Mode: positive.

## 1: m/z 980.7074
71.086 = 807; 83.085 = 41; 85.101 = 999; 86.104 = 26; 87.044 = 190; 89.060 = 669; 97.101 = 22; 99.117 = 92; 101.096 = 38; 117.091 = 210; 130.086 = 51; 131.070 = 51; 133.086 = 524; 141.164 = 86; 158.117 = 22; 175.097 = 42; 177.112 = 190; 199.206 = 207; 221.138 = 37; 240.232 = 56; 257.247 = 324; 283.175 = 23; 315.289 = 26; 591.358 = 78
C48H102NO18+; most likely C48H98O18 as [M+NH4]+. No structure assigned. (p = 0.77). Eluted at 7.7 min.
Fragment ions: 71.086 = C5H11+; 83.085 = C6H11+; 85.101 = C6H13+; 87.044 = C4H7O2+; 89.060 = C4H9O2+; 99.117 = C7H15+; 117.091 = C6H13O2+; 131.070 = C6H11O3+; 133.086 = C6H13O3+; 141.164 = C10H21+; 175.097 = C8H15O4+; 177.112 = C8H17O4+; 199.206 = C13H27O+; 240.232 = C15H30NO+; 257.247 = C16H33O2+; 591.358 = C26H55O14+
Ranked candidates for C48H98O18 [M+NH4]+: 12% CCCCCCCCCCOCC(C)OCC(C)OCC(C)OCC(C)OCCOCCOCCOCCOCCOCCOCCOCCOCCOCCOCCOCCOCCO (in silico); 88% something else

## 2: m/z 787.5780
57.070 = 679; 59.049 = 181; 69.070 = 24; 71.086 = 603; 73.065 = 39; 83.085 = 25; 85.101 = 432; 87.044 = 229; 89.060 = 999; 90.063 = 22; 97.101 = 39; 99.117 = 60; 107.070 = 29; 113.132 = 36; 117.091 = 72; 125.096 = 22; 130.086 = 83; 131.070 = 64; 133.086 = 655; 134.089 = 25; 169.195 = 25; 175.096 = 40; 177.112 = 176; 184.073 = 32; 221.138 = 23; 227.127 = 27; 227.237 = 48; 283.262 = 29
Tentatively CCCCCCCCCCCCCCOCCOCCOCCOCCOCCOCCOCCOCCOCCOCCOCCOCCOCCO or a related isomer (C40H82O14, [M+H]+). (p = 0.52). Eluted at 7.9 min.
Fragment ions: 57.070 = C4H9+; 59.049 = C3H7O+; 71.086 = C5H11+; 85.101 = C6H13+; 87.044 = C4H7O2+; 89.060 = C4H9O2+; 99.117 = C7H15+; 117.091 = C6H13O2+; 131.070 = C6H11O3+; 133.086 = C6H13O3+; 175.096 = C8H15O4+; 177.112 = C8H17O4+; 227.237 = C15H31O+
Ranked candidates for C40H82O14 [M+H]+: 41% CCCCCCCCCCCCCCOCCOCCOCCOCCOCCOCCOCCOCCOCCOCCOCCOCCOCCO; 59% something else

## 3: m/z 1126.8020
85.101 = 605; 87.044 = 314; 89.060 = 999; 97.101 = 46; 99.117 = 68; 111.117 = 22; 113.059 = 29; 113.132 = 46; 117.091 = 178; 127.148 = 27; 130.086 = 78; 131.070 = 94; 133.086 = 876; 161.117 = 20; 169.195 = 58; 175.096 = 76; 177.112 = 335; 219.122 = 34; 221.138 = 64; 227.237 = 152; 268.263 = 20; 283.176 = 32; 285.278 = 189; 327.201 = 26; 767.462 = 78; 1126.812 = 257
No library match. No confident formula. Fragments with one fitting formula: 169.195 C12H25+, 133.086 C6H13O3+, 131.070 C6H11O3+, 130.086 C6H12NO2+, 117.091 C6H13O2+, 99.117 C7H15+, 89.060 C4H9O2+, 87.044 C4H7O2+, 85.101 C6H13+. Eluted at 8.0 min.

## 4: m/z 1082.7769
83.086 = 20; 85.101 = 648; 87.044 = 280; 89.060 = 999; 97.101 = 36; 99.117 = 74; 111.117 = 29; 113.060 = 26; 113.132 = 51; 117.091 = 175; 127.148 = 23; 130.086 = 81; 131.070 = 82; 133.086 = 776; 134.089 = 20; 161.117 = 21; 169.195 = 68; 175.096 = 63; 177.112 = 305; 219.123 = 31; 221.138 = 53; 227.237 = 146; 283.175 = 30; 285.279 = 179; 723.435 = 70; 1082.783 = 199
C53H112NO20+; most likely C53H108O20 as [M+NH4]+. No structure assigned. (p = 0.70). Eluted at 8.0 min.
Fragment ions: 85.101 = C6H13+; 87.044 = C4H7O2+; 89.060 = C4H9O2+; 99.117 = C7H15+; 113.132 = C8H17+; 117.091 = C6H13O2+; 131.070 = C6H11O3+; 133.086 = C6H13O3+; 169.195 = C12H25+; 175.096 = C8H15O4+; 177.112 = C8H17O4+; 221.138 = C10H21O5+; 227.237 = C15H31O+; 285.279 = C18H37O2+; 723.435 = C32H67O17+; 1082.783 = C53H112NO20+ (precursor)
Ranked candidates for C53H108O20 [M+NH4]+: 23% CCCCCCCCCCCCCCCOCCOCCOCCOCCOCCOCCOCCOCCOCCOCCOCCOCCOCCOCCOCCOCCOCCOCCOCCO; 3% CCCCCCCCCCCCCOCC(C)OCC(C)OCCOCCOCCOCCOCCOCCOCCOCCOCCOCCOCCOCCOCCOCCOCCOCCOCCO (in silico); 3% CCCCCCCCCCCCOCCOCCOCCOCCOCCOCCOCCOCCOCCOCCOCCOCCOCCOCCOCCOCCOCCOCCOCCOC(C)C (in silico); 71% something else

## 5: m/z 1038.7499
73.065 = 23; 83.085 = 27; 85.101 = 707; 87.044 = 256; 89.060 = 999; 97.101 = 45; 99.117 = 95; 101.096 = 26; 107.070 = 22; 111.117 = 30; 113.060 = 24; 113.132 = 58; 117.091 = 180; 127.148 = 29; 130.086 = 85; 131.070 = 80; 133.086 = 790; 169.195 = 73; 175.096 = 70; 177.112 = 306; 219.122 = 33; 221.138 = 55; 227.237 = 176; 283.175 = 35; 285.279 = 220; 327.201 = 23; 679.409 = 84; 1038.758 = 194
Best ion formula, uncertain: C51H108NO19+. (p = 0.58). Eluted at 8.0 min.
Fragment ions: 85.101 = C6H13+; 87.044 = C4H7O2+; 89.060 = C4H9O2+; 97.101 = C7H13+; 99.117 = C7H15+; 113.132 = C8H17+; 117.091 = C6H13O2+; 131.070 = C6H11O3+; 133.086 = C6H13O3+; 169.195 = C12H25+; 175.096 = C8H15O4+; 177.112 = C8H17O4+; 221.138 = C10H21O5+; 227.237 = C15H31O+; 285.279 = C18H37O2+; 679.409 = C30H63O16+; 1038.758 = C51H108NO19+ (precursor)
Ranked candidates for C51H104O19 [M+NH4]+: 19% CCCCCCCCCCCCCCCOCCOCCOCCOCCOCCOCCOCCOCCOCCOCCOCCOCCOCCOCCOCCOCCOCCOCCO; 3% CCCCCCCCCCCCCOCC(C)OCC(C)OCCOCCOCCOCCOCCOCCOCCOCCOCCOCCOCCOCCOCCOCCOCCOCCO (in silico); 3% CCCCCCCCCCCCCOCCOCCOCCOCCOCCOCCOCCOCCOCCOCCOCCOCCOCCOCCOCCOCCOCCOCCOCC (in silico); 75% something else

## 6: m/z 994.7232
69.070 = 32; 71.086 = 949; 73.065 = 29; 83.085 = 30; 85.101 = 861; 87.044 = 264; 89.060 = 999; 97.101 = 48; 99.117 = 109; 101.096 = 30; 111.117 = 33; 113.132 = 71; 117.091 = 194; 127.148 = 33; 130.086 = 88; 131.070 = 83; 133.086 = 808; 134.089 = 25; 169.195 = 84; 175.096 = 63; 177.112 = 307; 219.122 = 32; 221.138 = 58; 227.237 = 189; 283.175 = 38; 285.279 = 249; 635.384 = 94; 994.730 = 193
C49H104NO18+; most likely C49H100O18 as [M+NH4]+. No structure assigned. (p = 0.78). Eluted at 8.1 min.
Fragment ions: 71.086 = C5H11+; 85.101 = C6H13+; 87.044 = C4H7O2+; 89.060 = C4H9O2+; 97.101 = C7H13+; 99.117 = C7H15+; 113.132 = C8H17+; 117.091 = C6H13O2+; 131.070 = C6H11O3+; 133.086 = C6H13O3+; 169.195 = C12H25+; 175.096 = C8H15O4+; 177.112 = C8H17O4+; 221.138 = C10H21O5+; 227.237 = C15H31O+; 285.279 = C18H37O2+; 635.384 = C28H59O15+; 994.730 = C49H104NO18+ (precursor)
Ranked candidates for C49H100O18 [M+NH4]+: 44% CCCCCCCCCCCCCCCOCCOCCOCCOCCOCCOCCOCCOCCOCCOCCOCCOCCOCCOCCOCCOCCOCCO; 56% something else

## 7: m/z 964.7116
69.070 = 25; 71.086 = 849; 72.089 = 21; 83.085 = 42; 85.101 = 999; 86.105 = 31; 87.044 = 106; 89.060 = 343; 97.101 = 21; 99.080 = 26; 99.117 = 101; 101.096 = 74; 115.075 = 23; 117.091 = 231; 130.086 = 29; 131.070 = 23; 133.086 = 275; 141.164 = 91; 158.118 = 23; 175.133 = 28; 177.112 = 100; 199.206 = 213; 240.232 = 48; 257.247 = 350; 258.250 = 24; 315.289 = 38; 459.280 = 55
C48H102NO17+; most likely C48H98O17 as [M+NH4]+. No structure assigned. (p = 0.77). Eluted at 8.3 min.
Fragment ions: 71.086 = C5H11+; 83.085 = C6H11+; 85.101 = C6H13+; 87.044 = C4H7O2+; 89.060 = C4H9O2+; 99.117 = C7H15+; 101.096 = C6H13O+; 117.091 = C6H13O2+; 133.086 = C6H13O3+; 141.164 = C10H21+; 177.112 = C8H17O4+; 199.206 = C13H27O+; 240.232 = C15H30NO+; 257.247 = C16H33O2+; 459.280 = C20H43O11+
Ranked candidates for C48H98O17 [M+NH4]+: 19% CCCCCCCCCCOCC(C)OCC(C)OCC(C)OCC(C)OCC(C)OCC(C)OCCOCCOCCOCCOCCOCCOCCOCCOCCOCCO (in silico); 81% something else

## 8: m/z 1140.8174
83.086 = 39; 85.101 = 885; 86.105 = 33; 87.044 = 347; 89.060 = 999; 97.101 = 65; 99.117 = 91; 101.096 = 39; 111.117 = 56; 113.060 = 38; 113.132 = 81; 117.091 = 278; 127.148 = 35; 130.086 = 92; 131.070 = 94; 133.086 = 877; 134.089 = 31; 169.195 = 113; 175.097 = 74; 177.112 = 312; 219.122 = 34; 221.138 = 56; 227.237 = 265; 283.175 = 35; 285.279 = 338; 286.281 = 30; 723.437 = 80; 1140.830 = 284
C56H118NO21+; most likely C56H114O21 as [M+NH4]+. No structure assigned. (p = 0.75). Eluted at 8.3 min.
Fragment ions: 85.101 = C6H13+; 87.044 = C4H7O2+; 89.060 = C4H9O2+; 97.101 = C7H13+; 99.117 = C7H15+; 111.117 = C8H15+; 113.132 = C8H17+; 117.091 = C6H13O2+; 131.070 = C6H11O3+; 133.086 = C6H13O3+; 169.195 = C12H25+; 175.097 = C8H15O4+; 177.112 = C8H17O4+; 221.138 = C10H21O5+; 227.237 = C15H31O+; 285.279 = C18H37O2+; 723.437 = C32H67O17+; 1140.830 = C56H118NO21+ (precursor)
Ranked candidates for C56H114O21 [M+NH4]+: 37% Polyethylene glycol cetyl ether, CCCCCCCCCCCCCCCCOCCOCCOCCOCCOCCOCCOCCOCCOCCOCCOCCOCCOCCOCCOCCOCCOCCOCCOCCOCCO; 63% something else

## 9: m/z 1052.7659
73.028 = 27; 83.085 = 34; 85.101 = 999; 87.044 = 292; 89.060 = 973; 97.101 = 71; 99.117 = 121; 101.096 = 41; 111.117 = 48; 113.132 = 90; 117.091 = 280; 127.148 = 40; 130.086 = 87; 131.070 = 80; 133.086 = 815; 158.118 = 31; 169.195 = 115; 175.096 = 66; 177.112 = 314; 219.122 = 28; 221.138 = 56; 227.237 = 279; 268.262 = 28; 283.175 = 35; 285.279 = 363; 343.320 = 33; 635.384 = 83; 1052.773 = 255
Tentatively CCCCCCCCCCCCCCCCOCCOCCOCCOCCOCCOCCOCCOCCOCCOCCOCCOCCOCCOCCOCCOCCOCCOCCO or a related isomer (C52H106O19, [M+NH4]+). Class: Organooxygen compounds. (p = 0.64). Eluted at 8.3 min.
Fragment ions: 85.101 = C6H13+; 87.044 = C4H7O2+; 89.060 = C4H9O2+; 97.101 = C7H13+; 99.117 = C7H15+; 101.096 = C6H13O+; 111.117 = C8H15+; 113.132 = C8H17+; 117.091 = C6H13O2+; 131.070 = C6H11O3+; 133.086 = C6H13O3+; 169.195 = C12H25+; 175.096 = C8H15O4+; 177.112 = C8H17O4+; 221.138 = C10H21O5+; 227.237 = C15H31O+; 285.279 = C18H37O2+; 635.384 = C28H59O15+; 1052.773 = C52H110NO19+ (precursor)
Ranked candidates for C52H106O19 [M+NH4]+: 64% CCCCCCCCCCCCCCCCOCCOCCOCCOCCOCCOCCOCCOCCOCCOCCOCCOCCOCCOCCOCCOCCOCCOCCO; 36% something else

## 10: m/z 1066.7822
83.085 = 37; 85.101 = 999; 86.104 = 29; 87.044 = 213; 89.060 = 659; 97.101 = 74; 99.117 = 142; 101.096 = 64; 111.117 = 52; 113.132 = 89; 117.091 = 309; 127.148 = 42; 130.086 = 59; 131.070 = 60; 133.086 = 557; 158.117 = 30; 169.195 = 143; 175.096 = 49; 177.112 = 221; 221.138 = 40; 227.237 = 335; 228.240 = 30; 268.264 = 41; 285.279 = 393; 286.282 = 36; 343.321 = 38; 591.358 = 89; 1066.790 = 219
Best ion formula, uncertain: C53H112NO19+. (p = 0.59). Eluted at 8.6 min.
Fragment ions: 85.101 = C6H13+; 87.044 = C4H7O2+; 89.060 = C4H9O2+; 97.101 = C7H13+; 99.117 = C7H15+; 101.096 = C6H13O+; 111.117 = C8H15+; 113.132 = C8H17+; 117.091 = C6H13O2+; 127.148 = C9H19+; 131.070 = C6H11O3+; 133.086 = C6H13O3+; 169.195 = C12H25+; 175.096 = C8H15O4+; 177.112 = C8H17O4+; 221.138 = C10H21O5+; 227.237 = C15H31O+; 268.264 = C17H34NO+; 285.279 = C18H37O2+; 591.358 = C26H55O14+; 1066.790 = C53H112NO19+ (precursor)

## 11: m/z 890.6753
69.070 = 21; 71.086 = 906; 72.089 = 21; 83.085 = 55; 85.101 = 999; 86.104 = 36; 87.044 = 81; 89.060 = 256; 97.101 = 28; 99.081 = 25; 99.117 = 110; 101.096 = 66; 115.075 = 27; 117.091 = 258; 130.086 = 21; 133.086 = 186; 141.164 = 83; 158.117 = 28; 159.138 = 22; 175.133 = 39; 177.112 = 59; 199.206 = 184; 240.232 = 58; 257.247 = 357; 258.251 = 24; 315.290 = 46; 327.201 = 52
C45H96NO15+; most likely C45H92O15 as [M+NH4]+. No structure assigned. Class: Organooxygen compounds. (p = 0.80). Eluted at 8.6 min.
Fragment ions: 71.086 = C5H11+; 83.085 = C6H11+; 85.101 = C6H13+; 87.044 = C4H7O2+; 89.060 = C4H9O2+; 99.117 = C7H15+; 101.096 = C6H13O+; 117.091 = C6H13O2+; 133.086 = C6H13O3+; 141.164 = C10H21+; 177.112 = C8H17O4+; 199.206 = C13H27O+; 240.232 = C15H30NO+; 257.247 = C16H33O2+; 315.290 = C19H39O3+; 327.201 = C14H31O8+
Ranked candidates for C45H92O15 [M+NH4]+: 9% CCCCCCCCCCCCOCC(C)OCC(C)OCC(C)OCC(C)OCC(C)OCCOCCOCCOCCOCCOCCOCCOCCOCCO (in silico); 4% CCCCCCCCCCCCOCC(C)OCC(C)OCC(C)OCCOCCOCCOCCOCCOCCOCCOCCOCCOCCOCCOCC (in silico); 87% something else

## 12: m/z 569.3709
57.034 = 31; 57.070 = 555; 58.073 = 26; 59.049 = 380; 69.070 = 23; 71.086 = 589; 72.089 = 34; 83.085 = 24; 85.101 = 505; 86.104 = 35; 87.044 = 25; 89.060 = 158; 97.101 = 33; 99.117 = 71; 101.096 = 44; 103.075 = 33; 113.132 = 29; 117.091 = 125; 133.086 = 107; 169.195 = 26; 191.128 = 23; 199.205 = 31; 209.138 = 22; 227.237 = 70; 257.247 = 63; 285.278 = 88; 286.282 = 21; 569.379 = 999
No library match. No confident formula. Fragments with one fitting formula: 133.086 C6H13O3+, 117.091 C6H13O2+, 103.075 C5H11O2+, 101.096 C6H13O+, 99.117 C7H15+, 97.101 C7H13+, 89.060 C4H9O2+, 85.101 C6H13+, 71.086 C5H11+, 59.049 C3H7O+, 57.070 C4H9+, 57.034 C3H5O+. Eluted at 8.6 min.

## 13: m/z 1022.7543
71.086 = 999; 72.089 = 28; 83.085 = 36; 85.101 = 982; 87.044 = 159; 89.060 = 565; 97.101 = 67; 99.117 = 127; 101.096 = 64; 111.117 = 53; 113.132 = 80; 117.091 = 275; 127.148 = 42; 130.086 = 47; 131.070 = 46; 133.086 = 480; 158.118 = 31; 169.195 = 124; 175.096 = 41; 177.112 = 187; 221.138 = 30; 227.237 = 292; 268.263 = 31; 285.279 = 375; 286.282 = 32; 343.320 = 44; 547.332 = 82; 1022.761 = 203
Best ion formula, uncertain: C51H108NO18+. This spectrum alone may not be enough to confirm it. (p = 0.54). Eluted at 8.6 min.
Fragment ions: 71.086 = C5H11+; 85.101 = C6H13+; 87.044 = C4H7O2+; 89.060 = C4H9O2+; 97.101 = C7H13+; 99.117 = C7H15+; 101.096 = C6H13O+; 111.117 = C8H15+; 113.132 = C8H17+; 117.091 = C6H13O2+; 127.148 = C9H19+; 131.070 = C6H11O3+; 133.086 = C6H13O3+; 169.195 = C12H25+; 175.096 = C8H15O4+; 177.112 = C8H17O4+; 227.237 = C15H31O+; 285.279 = C18H37O2+; 343.320 = C21H43O3+; 1022.761 = C51H108NO18+ (precursor)

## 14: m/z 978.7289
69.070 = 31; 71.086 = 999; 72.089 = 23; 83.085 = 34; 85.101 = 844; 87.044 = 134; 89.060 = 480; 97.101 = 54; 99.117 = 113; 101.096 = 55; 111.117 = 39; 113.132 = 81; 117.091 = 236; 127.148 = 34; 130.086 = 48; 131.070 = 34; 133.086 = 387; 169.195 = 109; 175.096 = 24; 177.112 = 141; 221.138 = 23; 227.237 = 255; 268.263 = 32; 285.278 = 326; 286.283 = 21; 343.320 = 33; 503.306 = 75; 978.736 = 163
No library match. No confident formula. Fragments with one fitting formula: 169.195 C12H25+, 133.086 C6H13O3+, 117.091 C6H13O2+, 113.132 C8H17+, 101.096 C6H13O+, 99.117 C7H15+, 97.101 C7H13+, 89.060 C4H9O2+, 87.044 C4H7O2+, 85.101 C6H13+, 71.086 C5H11+. Eluted at 8.7 min.

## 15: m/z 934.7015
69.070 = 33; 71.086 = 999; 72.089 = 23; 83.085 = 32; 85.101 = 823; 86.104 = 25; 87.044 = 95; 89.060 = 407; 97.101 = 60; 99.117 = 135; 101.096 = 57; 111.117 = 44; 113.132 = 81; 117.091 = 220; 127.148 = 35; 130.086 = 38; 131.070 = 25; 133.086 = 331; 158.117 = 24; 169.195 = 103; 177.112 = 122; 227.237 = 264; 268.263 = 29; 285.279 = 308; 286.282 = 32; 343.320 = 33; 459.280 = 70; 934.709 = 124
C47H100NO16+; most likely C47H96O16 as [M+NH4]+. No structure assigned. (p = 0.81). Eluted at 8.7 min.
Fragment ions: 71.086 = C5H11+; 85.101 = C6H13+; 87.044 = C4H7O2+; 89.060 = C4H9O2+; 97.101 = C7H13+; 99.117 = C7H15+; 101.096 = C6H13O+; 111.117 = C8H15+; 113.132 = C8H17+; 117.091 = C6H13O2+; 133.086 = C6H13O3+; 169.195 = C12H25+; 177.112 = C8H17O4+; 227.237 = C15H31O+; 285.279 = C18H37O2+; 459.280 = C20H43O11+; 934.709 = C47H100NO16+ (precursor)

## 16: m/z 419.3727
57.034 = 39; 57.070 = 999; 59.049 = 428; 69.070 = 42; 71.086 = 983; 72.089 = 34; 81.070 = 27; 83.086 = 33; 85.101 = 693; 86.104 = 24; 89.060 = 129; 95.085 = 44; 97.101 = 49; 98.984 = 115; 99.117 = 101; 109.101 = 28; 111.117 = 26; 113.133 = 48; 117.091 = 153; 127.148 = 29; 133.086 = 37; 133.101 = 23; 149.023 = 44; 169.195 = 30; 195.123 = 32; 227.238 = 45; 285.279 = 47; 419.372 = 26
Tentatively CCCCCCCCCCCCOCC(C)OCC(C)OCC(C)OCC(C)O or a related isomer (C24H50O5, [M+H]+). Class: Organooxygen compounds. (p = 0.54). Eluted at 8.8 min.
Fragment ions: 57.070 = C4H9+; 59.049 = C3H7O+; 69.070 = C5H9+; 71.086 = C5H11+; 85.101 = C6H13+; 95.085 = C7H11+; 97.101 = C7H13+; 99.117 = C7H15+; 113.133 = C8H17+; 117.091 = C6H13O2+; 227.238 = C15H31O+; 285.279 = C18H37O2+; 419.372 = C24H51O5+ (precursor)
Ranked candidates for C24H50O5 [M+H]+: 54% CCCCCCCCCCCCOCC(C)OCC(C)OCC(C)OCC(C)O; 20% 2-[2-[2-(2-dodecoxypropoxy)propoxy]propoxy]propan-1-ol, CCCCCCCCCCCCOC(C)COC(C)COC(C)COC(C)CO; 26% something else

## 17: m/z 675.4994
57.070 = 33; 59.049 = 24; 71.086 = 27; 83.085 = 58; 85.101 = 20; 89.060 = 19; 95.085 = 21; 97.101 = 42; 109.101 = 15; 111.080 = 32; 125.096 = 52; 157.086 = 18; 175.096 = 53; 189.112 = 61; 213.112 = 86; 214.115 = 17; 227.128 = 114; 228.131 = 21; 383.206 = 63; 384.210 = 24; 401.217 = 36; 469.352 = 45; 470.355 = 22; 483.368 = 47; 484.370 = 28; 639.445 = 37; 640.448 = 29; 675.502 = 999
C35H72NaO10+; most likely C35H72O10 as [M+Na]+. No structure assigned. Class: Organooxygen compounds. Another ion of the same compound would help confirm this. (p = 0.88). Eluted at 8.9 min.
Fragment ions: 57.070 = C4H9+; 59.049 = C3H7O+; 71.086 = C5H11+; 83.085 = C6H11+; 85.101 = C6H13+; 95.085 = C7H11+; 97.101 = C7H13+; 109.101 = C8H13+; 111.080 = C7H11O+; 125.096 = C8H13O+; 157.086 = C8H13O3+; 175.096 = C8H15O4+; 189.112 = C9H17O4+; 213.112 = C11H17O4+; 227.128 = C12H19O4+; 675.502 = C35H72NaO10+ (precursor)

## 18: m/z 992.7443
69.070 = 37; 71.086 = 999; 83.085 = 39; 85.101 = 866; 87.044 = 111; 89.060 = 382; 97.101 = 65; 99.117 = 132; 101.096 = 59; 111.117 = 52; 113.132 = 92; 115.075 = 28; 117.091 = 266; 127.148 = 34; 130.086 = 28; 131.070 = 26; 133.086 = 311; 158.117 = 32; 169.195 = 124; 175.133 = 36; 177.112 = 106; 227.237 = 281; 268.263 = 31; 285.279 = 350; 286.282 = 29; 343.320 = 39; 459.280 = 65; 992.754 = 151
Best ion formula, uncertain: C50H106NO17+. This spectrum alone may not be enough to confirm it. (p = 0.68). Eluted at 8.9 min.
Fragment ions: 71.086 = C5H11+; 85.101 = C6H13+; 87.044 = C4H7O2+; 89.060 = C4H9O2+; 97.101 = C7H13+; 99.117 = C7H15+; 101.096 = C6H13O+; 111.117 = C8H15+; 113.132 = C8H17+; 117.091 = C6H13O2+; 133.086 = C6H13O3+; 169.195 = C12H25+; 177.112 = C8H17O4+; 227.237 = C15H31O+; 285.279 = C18H37O2+; 459.280 = C20H43O11+; 992.754 = C50H106NO17+ (precursor)
Ranked candidates for C50H102O17 [M+NH4]+: 33% CCCCCCCCCCCCCCCCCCOCCOCCOCCOCCOCCOCCOCCOCCOCCOCCOCCOCCOCCOCCOCCOCCO; 3% CC(C)CCCCCCCCCCCCCCCOCCOCCOCCOCCOCCOCCOCCOCCOCCOCCOCCOCCOCCOCCOCCOCCO; 64% something else

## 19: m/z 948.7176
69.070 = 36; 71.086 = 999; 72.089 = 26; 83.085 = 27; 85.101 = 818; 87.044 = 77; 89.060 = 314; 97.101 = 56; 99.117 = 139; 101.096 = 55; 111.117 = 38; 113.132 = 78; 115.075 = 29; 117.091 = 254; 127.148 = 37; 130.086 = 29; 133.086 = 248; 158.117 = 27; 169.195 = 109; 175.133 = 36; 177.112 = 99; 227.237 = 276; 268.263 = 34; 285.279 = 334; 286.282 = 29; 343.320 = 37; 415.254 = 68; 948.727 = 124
C48H102NO16+; most likely C48H98O16 as [M+NH4]+. No structure assigned. A better scan would help confirm this. (p = 0.80). Eluted at 9.0 min.
Fragment ions: 71.086 = C5H11+; 85.101 = C6H13+; 87.044 = C4H7O2+; 89.060 = C4H9O2+; 97.101 = C7H13+; 99.117 = C7H15+; 101.096 = C6H13O+; 113.132 = C8H17+; 117.091 = C6H13O2+; 133.086 = C6H13O3+; 169.195 = C12H25+; 177.112 = C8H17O4+; 227.237 = C15H31O+; 285.279 = C18H37O2+; 415.254 = C18H39O10+; 948.727 = C48H102NO16+ (precursor)
Ranked candidates for C48H98O16 [M+NH4]+: 35% CCCCCCCCCCCCCCCCCCOCCOCCOCCOCCOCCOCCOCCOCCOCCOCCOCCOCCOCCOCCOCCO; 65% something else

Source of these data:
Source given for the study: built environment
MS platform: Q Exactive
Sample: extract: 50% ethanol; setting: office building; material: vinyl surface swab; surface location: floor_addIfOfficeOrLab; method: C18 positive ESI Q Exactive Plus
Title: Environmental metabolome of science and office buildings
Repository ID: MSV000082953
